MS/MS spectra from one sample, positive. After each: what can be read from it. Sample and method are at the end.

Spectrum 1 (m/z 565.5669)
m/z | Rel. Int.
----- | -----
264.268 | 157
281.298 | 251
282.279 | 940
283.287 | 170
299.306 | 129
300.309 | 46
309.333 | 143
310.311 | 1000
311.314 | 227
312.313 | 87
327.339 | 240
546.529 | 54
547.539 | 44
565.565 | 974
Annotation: [M+H]+ of C36H72N2O2; probably N-[2-(hexadecanoylamino)ethyl]octadecanamide, CCCCCCCCCCCCCCCCCC(=O)NCCNC(=O)CCCCCCCCCCCCCCC or a near isomer. Estimated probability 0.70. Retention 441 s.
Peak assignments: 264.268 = C18H34N+ | 282.279 = C18H36NO+ | 299.306 = C18H39N2O+ | 310.311 = C20H40NO+ | 327.339 = C20H43N2O+ | 565.565 = C36H73N2O2+ precursor
Candidates for C36H72N2O2 [M+H]+, with the chance of each: N-[2-(hexadecanoylamino)ethyl]octadecanamide, CCCCCCCCCCCCCCCCCC(=O)NCCNC(=O)CCCCCCCCCCCCCCC (0.70) | not listed (0.30)

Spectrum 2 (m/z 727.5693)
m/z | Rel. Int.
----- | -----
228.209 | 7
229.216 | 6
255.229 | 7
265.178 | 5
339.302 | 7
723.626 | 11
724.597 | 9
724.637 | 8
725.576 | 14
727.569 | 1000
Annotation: Best ion formula, uncertain: C41H78N2O6P+. The selected precursor is its M+2 isotope peak. Retention 442 s.

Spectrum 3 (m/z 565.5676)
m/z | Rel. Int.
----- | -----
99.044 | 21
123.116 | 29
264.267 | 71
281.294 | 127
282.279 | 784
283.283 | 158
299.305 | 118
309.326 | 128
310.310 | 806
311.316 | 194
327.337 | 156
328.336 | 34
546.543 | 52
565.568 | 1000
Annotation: [M+H]+ of C36H72N2O2; probably N-[2-(hexadecanoylamino)ethyl]octadecanamide, CCCCCCCCCCCCCCCCCC(=O)NCCNC(=O)CCCCCCCCCCCCCCC or a near isomer. Estimated probability 0.72. Retention 442 s.
Peak assignments: 264.267 = C18H34N+ | 281.294 = C18H37N2+ | 282.279 = C18H36NO+ | 299.305 = C18H39N2O+ | 309.326 = C20H41N2+ | 310.310 = C20H40NO+ | 327.337 = C20H43N2O+ | 565.568 = C36H73N2O2+ precursor
Candidates for C36H72N2O2 [M+H]+, with the chance of each: N-[2-(hexadecanoylamino)ethyl]octadecanamide, CCCCCCCCCCCCCCCCCC(=O)NCCNC(=O)CCCCCCCCCCCCCCC (0.72) | not listed (0.28)

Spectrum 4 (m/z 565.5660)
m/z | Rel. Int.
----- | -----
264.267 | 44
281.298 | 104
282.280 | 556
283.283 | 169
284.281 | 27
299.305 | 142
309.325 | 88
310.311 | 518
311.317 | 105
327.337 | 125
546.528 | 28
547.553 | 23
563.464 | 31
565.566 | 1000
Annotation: [M+H]+ of C36H72N2O2; probably N-[2-(hexadecanoylamino)ethyl]octadecanamide, CCCCCCCCCCCCCCCCCC(=O)NCCNC(=O)CCCCCCCCCCCCCCC or a near isomer. Estimated probability 0.72. Retention 443 s.
Peak assignments: 264.267 = C18H34N+ | 282.280 = C18H36NO+ | 299.305 = C18H39N2O+ | 309.325 = C20H41N2+ | 310.311 = C20H40NO+ | 327.337 = C20H43N2O+ | 547.553 = C36H71N2O+ (loss of H2O) | 565.566 = C36H73N2O2+ precursor
Candidates for C36H72N2O2 [M+H]+, with the chance of each: N-[2-(hexadecanoylamino)ethyl]octadecanamide, CCCCCCCCCCCCCCCCCC(=O)NCCNC(=O)CCCCCCCCCCCCCCC (0.72) | not listed (0.28)

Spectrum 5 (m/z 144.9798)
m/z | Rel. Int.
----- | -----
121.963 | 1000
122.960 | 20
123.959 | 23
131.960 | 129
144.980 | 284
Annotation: Reads as inorganic or metal-containing ion. This scan alone may not settle the call. Estimated probability 0.65. Retention 447 s.

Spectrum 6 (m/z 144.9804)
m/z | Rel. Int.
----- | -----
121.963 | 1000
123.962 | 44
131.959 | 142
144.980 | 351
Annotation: Reads as inorganic or metal-containing ion. This scan alone may not settle the call. Estimated probability 0.58. Retention 448 s.

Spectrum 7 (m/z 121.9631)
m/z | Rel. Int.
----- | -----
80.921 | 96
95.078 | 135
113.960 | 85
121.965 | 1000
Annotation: Reads as inorganic or metal-containing ion. This scan alone may not settle the call. Estimated probability 0.78. Retention 448 s.

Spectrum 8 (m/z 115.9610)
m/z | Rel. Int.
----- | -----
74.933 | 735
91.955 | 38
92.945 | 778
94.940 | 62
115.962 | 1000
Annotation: Reads as inorganic or metal-containing ion. Estimated probability 0.80. Retention 448 s.

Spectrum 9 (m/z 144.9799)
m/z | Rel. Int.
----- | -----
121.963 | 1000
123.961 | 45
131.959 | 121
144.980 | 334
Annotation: Reads as inorganic or metal-containing ion. This scan alone may not settle the call. Estimated probability 0.76. Retention 449 s.

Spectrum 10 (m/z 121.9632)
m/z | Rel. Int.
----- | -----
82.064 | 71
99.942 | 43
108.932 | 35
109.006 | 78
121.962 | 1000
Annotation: Reads as inorganic or metal-containing ion. This scan alone may not settle the call. Estimated probability 0.76. Retention 449 s.

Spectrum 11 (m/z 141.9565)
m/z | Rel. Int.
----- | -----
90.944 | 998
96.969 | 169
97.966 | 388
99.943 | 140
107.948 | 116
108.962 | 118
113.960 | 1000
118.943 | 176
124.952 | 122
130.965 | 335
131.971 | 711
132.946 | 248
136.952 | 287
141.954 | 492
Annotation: Reads as inorganic or metal-containing ion. Estimated probability 0.80. Retention 451 s.

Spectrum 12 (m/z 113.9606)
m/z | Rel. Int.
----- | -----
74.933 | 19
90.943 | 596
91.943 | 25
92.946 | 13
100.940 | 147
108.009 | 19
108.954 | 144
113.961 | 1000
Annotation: Reads as inorganic or metal-containing ion. Estimated probability 0.80. Retention 452 s.

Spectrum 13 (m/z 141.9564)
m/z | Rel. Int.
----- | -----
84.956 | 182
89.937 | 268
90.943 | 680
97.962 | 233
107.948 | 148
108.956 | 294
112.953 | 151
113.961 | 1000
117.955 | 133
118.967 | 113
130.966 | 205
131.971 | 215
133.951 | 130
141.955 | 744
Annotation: Reads as inorganic or metal-containing ion. Estimated probability 0.80. Retention 452 s.

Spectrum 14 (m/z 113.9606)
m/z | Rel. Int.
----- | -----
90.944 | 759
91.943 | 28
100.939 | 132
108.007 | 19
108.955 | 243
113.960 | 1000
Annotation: Reads as inorganic or metal-containing ion. Estimated probability 0.80. Retention 453 s.

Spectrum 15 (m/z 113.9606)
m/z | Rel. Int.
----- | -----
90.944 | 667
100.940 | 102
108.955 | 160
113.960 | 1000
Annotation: Reads as inorganic or metal-containing ion. Estimated probability 0.80. Retention 454 s.

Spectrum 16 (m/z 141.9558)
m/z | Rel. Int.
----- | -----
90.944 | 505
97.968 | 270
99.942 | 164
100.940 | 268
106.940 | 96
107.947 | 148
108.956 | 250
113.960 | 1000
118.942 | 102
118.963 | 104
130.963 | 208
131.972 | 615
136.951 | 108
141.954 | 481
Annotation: Reads as inorganic or metal-containing ion. Estimated probability 0.80. Retention 454 s.

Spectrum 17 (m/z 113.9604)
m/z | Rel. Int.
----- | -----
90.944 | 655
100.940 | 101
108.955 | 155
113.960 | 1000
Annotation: Reads as inorganic or metal-containing ion. Estimated probability 0.80. Retention 455 s.

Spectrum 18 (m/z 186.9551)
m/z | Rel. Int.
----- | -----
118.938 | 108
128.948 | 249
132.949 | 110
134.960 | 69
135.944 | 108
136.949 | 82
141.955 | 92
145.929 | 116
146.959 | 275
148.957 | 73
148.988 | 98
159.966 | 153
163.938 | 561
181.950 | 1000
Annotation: Reads as inorganic or metal-containing ion. Estimated probability 0.80. Retention 456 s.

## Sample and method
Source: Homo sapiens
Mass spectrometer: maXis
Material: skin
Clinical group: healthy
Dataset: DrugMetabolism
